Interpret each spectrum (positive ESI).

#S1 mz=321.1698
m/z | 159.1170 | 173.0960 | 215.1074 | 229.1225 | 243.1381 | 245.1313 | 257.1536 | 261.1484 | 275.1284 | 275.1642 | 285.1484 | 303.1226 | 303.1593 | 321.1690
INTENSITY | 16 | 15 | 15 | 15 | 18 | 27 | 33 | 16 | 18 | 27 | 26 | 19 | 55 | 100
assignment | C12H15+ | C12H13O+ | C14H15O2+ | C15H17O2+ | C16H19O2+ | - | C17H21O2+ | C16H21O3+ | C16H19O4+ | C17H23O3+ | C18H21O3+ | - | C18H23O4+ | precursor
What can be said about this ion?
C18H25O5+; most likely C18H24O5 as [M+H]+. No structure assigned. Eluted at 382 s.

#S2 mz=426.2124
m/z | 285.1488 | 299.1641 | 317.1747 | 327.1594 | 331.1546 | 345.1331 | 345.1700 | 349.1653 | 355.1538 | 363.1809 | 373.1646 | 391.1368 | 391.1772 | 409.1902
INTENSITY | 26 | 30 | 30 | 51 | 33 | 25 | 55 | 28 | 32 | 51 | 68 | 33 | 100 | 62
assignment | C18H21O3+ | C19H23O3+ | C19H25O4+ | C20H23O4+ | C19H23O5+ | C19H21O6+ | C20H25O5+ | C19H25O6+ | C21H23O5+ | C20H27O6+ | C21H25O6+ | - | - | -
What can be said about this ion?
C21H32NO8+; most likely C21H28O8 as [M+NH4]+. No structure assigned. Eluted at 379 s.

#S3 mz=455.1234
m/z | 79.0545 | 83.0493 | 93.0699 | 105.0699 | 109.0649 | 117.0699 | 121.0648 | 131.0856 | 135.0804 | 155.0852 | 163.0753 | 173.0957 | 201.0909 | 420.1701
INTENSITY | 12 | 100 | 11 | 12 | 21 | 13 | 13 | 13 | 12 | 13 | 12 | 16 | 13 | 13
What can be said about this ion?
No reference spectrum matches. Tentative formulas, best first: C26H19N2O6+, score 0.31. Fragments with one fitting formula: 155.0852 C12H11+, 135.0804 C9H11O+, 131.0856 C10H11+, 121.0648 C8H9O+, 117.0699 C9H9+, 109.0649 C7H9O+, 105.0699 C8H9+, 93.0699 C7H9+, 83.0493 C5H7O+, 79.0545 C6H7+. Eluted at 372 s.

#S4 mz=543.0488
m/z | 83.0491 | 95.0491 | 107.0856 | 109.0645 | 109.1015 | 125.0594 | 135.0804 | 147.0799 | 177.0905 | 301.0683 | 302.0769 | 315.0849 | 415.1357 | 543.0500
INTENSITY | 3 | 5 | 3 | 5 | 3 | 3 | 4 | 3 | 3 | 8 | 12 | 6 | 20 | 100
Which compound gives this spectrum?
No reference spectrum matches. Formula: undetermined. Fragments with one fitting formula: 135.0804 C9H11O+, 125.0594 C7H9O2+, 109.1015 C8H13+, 109.0645 C7H9O+, 107.0856 C8H11+, 95.0491 C6H7O+, 83.0491 C5H7O+. Eluted at 387 s.

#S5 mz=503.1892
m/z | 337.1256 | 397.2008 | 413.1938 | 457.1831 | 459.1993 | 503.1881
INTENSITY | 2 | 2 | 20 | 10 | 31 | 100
assignment | C15H22NaO7+ | - | C22H30NaO6+ | C23H30NaO8+ | C23H32NaO8+ | precursor
Best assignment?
C24H32NaO10+; most likely C24H32O10 as [M+Na]+. No structure assigned. Eluted at 390 s.

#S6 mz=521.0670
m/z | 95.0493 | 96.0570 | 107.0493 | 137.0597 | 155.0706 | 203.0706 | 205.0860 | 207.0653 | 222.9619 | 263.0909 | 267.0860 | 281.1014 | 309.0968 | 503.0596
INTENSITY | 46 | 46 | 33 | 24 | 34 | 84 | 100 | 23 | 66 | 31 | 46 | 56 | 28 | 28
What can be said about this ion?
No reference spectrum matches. Formula: undetermined. Fragments with one fitting formula: 155.0706 C8H11O3+, 107.0493 C7H7O+, 95.0493 C6H7O+. Eluted at 387 s.

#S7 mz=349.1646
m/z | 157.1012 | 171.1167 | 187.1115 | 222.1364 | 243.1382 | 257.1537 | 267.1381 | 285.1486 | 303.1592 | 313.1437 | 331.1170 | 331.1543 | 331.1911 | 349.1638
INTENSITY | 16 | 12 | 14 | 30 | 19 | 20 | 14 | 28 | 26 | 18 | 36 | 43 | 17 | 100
assignment | C12H13+ | C13H15+ | C13H15O+ | - | C16H19O2+ | C17H21O2+ | C18H19O2+ | C18H21O3+ | C18H23O4+ | C19H21O4+ | - | C19H23O5+ | - | precursor
Which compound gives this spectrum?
C19H25O6+; most likely C19H24O6 as [M+H]+. No structure assigned. Eluted at 383 s.

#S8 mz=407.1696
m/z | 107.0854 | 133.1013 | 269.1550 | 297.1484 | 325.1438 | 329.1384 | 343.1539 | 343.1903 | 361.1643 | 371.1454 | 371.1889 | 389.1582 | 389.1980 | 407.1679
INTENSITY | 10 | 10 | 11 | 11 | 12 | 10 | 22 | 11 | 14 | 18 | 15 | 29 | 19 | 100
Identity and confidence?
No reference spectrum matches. Formula: undetermined. Precursor loses H2O to 389.1582, CH2O2 to 361.1643, CH2O2 + H2O to 343.1539. Fragments with one fitting formula: 133.1013 C10H13+, 107.0854 C8H11+. Eluted at 374 s.

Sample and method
Source given for the study: environmental samples
Acquired on: Q Exactive
Preparation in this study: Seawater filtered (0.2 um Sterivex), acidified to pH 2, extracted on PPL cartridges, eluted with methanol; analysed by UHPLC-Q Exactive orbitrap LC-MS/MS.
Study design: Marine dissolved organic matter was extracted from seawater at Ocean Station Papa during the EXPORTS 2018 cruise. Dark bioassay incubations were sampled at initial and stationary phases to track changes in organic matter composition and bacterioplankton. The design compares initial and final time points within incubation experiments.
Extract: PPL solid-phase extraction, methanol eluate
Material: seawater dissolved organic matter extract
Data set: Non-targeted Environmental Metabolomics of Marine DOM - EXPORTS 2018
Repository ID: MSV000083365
